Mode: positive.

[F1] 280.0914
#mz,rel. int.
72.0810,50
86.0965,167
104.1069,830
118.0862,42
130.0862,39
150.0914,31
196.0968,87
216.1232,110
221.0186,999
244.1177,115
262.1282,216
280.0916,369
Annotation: Precursor loses C3H9N to 221.0186. [M+Na]+ of C8H20NO6P; best candidate, uncertain: Glycero-3-phosphocholine, C[N+](C)(C)CCOP(=O)([O-])OCC(O)CO. Eluted at 18 s.
Chance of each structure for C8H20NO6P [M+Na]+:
0.66 Glycero-3-phosphocholine, C[N+](C)(C)CCOP(=O)([O-])OCC(O)CO
0.08 beta-glycerylphosphocholine, C[N+](C)(C)CCOP(=O)([O-])OC(CO)CO
0.26 something else

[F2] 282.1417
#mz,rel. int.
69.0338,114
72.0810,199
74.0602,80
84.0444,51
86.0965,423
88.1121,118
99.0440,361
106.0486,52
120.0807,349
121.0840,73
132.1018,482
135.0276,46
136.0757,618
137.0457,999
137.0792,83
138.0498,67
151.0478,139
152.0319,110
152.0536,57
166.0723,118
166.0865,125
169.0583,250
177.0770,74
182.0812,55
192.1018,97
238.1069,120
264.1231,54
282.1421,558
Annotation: C11H21N3NaO4+; most likely C11H21N3O4 as [M+Na]+. No structure assigned. This ion alone may not settle the call. Eluted at 27 s.

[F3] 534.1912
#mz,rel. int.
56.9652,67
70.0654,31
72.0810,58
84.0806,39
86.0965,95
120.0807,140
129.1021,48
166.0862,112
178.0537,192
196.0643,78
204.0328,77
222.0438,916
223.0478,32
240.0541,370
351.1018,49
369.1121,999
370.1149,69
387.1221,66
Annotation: Small ions: 120.0807 C8H10N+, 86.0965 C5H12N+, 72.0810 C4H10N+. No confident formula. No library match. Eluted at 29 s.

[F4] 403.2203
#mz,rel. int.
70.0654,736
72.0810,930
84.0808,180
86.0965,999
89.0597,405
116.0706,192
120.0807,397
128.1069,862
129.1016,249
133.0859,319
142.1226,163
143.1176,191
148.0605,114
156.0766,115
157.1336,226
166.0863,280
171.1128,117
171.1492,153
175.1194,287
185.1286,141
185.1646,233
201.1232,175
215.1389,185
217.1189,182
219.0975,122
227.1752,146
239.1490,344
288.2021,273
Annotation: Small ions: 128.1069 C7H14NO+, 86.0965 C5H12N+, 72.0810 C4H10N+. Often a marker: 86.0965 (leucine or isoleucine immonium); isomers are possible. No confident formula. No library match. Eluted at 33 s.

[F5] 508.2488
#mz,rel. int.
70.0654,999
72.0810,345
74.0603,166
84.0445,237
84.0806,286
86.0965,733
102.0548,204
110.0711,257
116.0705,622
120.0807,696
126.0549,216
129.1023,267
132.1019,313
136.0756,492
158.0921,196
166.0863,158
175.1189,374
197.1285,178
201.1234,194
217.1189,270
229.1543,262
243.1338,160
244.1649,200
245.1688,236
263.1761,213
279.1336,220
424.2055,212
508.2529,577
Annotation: Small ions: 120.0807 C8H10N+, 86.0965 C5H12N+, 70.0654 C4H8N+. Often a marker: 120.0807 (phenylalanine immonium), 86.0965 (leucine or isoleucine immonium), 70.0654 (proline immonium); isomers are possible. No confident formula. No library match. Eluted at 35 s.

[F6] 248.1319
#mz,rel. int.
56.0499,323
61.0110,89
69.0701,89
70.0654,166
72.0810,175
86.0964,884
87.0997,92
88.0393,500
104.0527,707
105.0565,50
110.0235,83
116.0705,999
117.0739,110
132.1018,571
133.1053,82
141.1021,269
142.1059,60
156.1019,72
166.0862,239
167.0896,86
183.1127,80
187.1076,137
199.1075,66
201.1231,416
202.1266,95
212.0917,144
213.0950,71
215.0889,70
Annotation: C10H19N2O5+; most likely C10H18N2O5 as [M+H]+. No structure assigned. What was isolated is the M+1 isotope of that ion. Eluted at 36 s.

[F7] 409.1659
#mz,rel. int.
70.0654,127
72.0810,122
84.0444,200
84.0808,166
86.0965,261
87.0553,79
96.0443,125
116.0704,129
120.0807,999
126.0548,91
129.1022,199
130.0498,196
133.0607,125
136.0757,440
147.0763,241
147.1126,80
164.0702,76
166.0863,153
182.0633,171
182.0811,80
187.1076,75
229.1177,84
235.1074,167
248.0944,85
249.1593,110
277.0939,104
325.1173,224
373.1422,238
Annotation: Small ions: 136.0757 C8H10NO+, 120.0807 C8H10N+, 86.0965 C5H12N+. Often a marker: 136.0757 (tyrosine immonium), 120.0807 (phenylalanine immonium), 86.0965 (leucine or isoleucine immonium); isomers are possible. No confident formula. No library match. Eluted at 39 s.

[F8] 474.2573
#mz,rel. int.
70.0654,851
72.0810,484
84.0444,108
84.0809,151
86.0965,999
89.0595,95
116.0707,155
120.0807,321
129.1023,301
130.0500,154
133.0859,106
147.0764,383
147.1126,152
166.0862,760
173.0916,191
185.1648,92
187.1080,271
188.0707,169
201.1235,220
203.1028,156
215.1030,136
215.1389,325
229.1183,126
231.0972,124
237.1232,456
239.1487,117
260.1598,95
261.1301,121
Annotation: Small ions: 86.0965 C5H12N+, 72.0810 C4H10N+, 70.0654 C4H8N+. Often a marker: 86.0965 (leucine or isoleucine immonium), 70.0654 (proline immonium); isomers are possible. No confident formula. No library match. Eluted at 42 s.

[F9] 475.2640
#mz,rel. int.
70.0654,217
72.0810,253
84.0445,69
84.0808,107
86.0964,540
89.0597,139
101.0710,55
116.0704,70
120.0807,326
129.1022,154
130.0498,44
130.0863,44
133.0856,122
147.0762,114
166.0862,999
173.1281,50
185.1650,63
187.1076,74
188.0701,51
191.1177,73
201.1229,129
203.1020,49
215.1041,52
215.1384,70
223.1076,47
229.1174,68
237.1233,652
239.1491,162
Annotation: Assigned ions: 237.1233 C12H17N2O3+, 166.0862 C9H12NO2+. Tentative composition C22H39N2O9+. Eluted at 43 s.

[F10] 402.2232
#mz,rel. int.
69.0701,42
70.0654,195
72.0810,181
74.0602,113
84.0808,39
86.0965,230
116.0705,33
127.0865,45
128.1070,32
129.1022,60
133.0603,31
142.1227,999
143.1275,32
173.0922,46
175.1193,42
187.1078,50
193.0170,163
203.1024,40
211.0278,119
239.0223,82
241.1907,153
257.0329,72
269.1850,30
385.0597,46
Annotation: Small ions: 142.1227 C8H16NO+, 86.0965 C5H12N+, 70.0654 C4H8N+. Often a marker: 86.0965 (leucine or isoleucine immonium), 70.0654 (proline immonium); isomers are possible. Ranked ion formulas (unconfirmed): C18H32N3O7+ 0.20. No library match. Eluted at 52 s.

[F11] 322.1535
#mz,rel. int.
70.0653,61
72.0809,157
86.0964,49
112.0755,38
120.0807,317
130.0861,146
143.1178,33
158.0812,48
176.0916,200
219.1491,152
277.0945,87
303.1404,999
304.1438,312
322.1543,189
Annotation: Small ions: 130.0861 C6H12NO2+, 120.0807 C8H10N+, 72.0809 C4H10N+. Often a marker: 120.0807 (phenylalanine immonium); isomers are possible. No confident formula. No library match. Eluted at 56 s.

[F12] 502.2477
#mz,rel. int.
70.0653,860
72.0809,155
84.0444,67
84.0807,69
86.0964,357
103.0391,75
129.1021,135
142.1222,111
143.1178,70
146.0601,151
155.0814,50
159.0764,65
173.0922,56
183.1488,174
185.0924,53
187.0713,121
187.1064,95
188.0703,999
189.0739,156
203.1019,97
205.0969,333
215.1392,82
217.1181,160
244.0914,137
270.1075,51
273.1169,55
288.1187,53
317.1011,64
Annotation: Small ions: 86.0964 C5H12N+, 72.0809 C4H10N+, 70.0653 C4H8N+. Often a marker: 86.0964 (leucine or isoleucine immonium), 70.0653 (proline immonium); isomers are possible. Ranked ion formulas (unconfirmed): C25H36N5O4S+ 0.13. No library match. Eluted at 60 s.

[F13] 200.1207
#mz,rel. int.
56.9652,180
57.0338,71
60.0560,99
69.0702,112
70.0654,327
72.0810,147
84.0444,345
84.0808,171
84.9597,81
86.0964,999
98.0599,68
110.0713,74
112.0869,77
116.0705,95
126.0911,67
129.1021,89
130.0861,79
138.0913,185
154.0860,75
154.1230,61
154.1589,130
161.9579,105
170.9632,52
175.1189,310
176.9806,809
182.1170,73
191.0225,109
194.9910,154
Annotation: Small ions: 86.0964 C5H12N+, 84.0808 C5H10N+, 70.0654 C4H8N+. Often a marker: 86.0964 (leucine or isoleucine immonium), 84.0808 (lysine or pipecolate immonium), 70.0654 (proline immonium); isomers are possible. No confident formula. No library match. Eluted at 61 s.

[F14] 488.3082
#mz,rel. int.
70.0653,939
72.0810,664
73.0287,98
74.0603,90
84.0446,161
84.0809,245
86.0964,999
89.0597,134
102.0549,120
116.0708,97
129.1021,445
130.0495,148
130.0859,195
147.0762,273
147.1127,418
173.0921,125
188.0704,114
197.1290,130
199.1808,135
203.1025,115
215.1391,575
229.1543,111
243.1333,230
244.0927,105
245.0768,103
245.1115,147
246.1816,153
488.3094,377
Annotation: Peaks explained: 86.0964 C5H12N+, 70.0653 C4H8N+. C22H42N5O7+; most likely C22H41N5O7 as [M+H]+. No structure assigned. Eluted at 64 s.
Chance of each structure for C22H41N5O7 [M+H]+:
0.05 CC(C)CC(NC(=O)C(N)CCC(=O)O)C(=O)NC(C(=O)NC(CCCCN)C(=O)O)C(C)C (in silico)
0.03 CCC(C)C(NC(=O)C(N)CCC(=O)O)C(=O)NC(C(=O)NC(CCCCN)C(=O)O)C(C)C (in silico)
0.03 CC(C)CC(N)C(=O)NC(CCC(=O)O)C(=O)NC(C(=O)NC(CCCCN)C(=O)O)C(C)C (in silico)
0.89 something else

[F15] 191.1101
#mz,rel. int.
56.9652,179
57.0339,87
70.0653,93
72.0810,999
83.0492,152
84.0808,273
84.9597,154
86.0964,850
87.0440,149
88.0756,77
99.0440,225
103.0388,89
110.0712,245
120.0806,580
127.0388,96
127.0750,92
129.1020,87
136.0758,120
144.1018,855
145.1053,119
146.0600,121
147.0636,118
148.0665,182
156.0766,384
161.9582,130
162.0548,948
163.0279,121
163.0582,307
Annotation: Tentative composition C8H16NO4+. What was isolated is the M+1 isotope of that ion. Eluted at 65 s.

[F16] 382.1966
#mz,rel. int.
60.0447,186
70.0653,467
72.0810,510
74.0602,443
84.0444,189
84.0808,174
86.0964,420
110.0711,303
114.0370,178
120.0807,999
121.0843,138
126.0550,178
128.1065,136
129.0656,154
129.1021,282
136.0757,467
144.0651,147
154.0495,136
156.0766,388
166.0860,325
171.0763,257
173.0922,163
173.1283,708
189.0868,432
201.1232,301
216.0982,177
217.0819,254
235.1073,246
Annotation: Ranked ion formulas (unconfirmed): C18H28N3O6+ 0.60. The first would be C18H27N3O6 as [M+H]+. Assuming C18H28N3O6+: fragments: 173.1283 C8H17N2O2+, 136.0757 C8H10NO+, 120.0807 C8H10N+, 74.0602 C3H8NO+, 72.0810 C4H10N+, 70.0653 C4H8N+. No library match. Eluted at 66 s.

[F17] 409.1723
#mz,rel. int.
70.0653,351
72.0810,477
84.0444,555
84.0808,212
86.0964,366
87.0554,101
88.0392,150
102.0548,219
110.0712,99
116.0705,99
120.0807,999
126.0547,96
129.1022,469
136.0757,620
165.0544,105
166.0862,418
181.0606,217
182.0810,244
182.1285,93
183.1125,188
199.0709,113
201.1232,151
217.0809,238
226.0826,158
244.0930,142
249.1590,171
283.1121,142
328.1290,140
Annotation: C18H25N4O7+; most likely C18H24N4O7 as [M+H]+. No structure assigned. Eluted at 71 s.

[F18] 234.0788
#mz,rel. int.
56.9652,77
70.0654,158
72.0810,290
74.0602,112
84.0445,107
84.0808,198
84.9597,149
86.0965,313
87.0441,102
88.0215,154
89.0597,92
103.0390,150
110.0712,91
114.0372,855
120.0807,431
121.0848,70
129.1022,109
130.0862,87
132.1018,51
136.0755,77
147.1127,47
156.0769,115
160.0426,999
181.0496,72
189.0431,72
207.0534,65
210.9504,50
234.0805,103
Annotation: Precursor loses C6H10O4 to 88.0215. Tentative composition C9H16NO4S+. Eluted at 80 s.

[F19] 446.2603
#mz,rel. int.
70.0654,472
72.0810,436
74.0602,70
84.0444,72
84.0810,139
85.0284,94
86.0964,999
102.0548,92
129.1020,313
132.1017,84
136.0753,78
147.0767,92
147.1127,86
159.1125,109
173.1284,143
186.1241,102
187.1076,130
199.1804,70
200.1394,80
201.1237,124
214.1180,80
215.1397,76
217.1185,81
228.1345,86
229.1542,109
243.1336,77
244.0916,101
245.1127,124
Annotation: Small ions: 86.0964 C5H12N+, 72.0810 C4H10N+, 70.0654 C4H8N+. Often a marker: 86.0964 (leucine or isoleucine immonium), 70.0654 (proline immonium); isomers are possible. Ranked ion formulas (unconfirmed): C19H36N5O7+ 0.32. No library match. Eluted at 80 s.

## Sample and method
Organism: Homo sapiens
Mass spectrometer: Q Exactive
Study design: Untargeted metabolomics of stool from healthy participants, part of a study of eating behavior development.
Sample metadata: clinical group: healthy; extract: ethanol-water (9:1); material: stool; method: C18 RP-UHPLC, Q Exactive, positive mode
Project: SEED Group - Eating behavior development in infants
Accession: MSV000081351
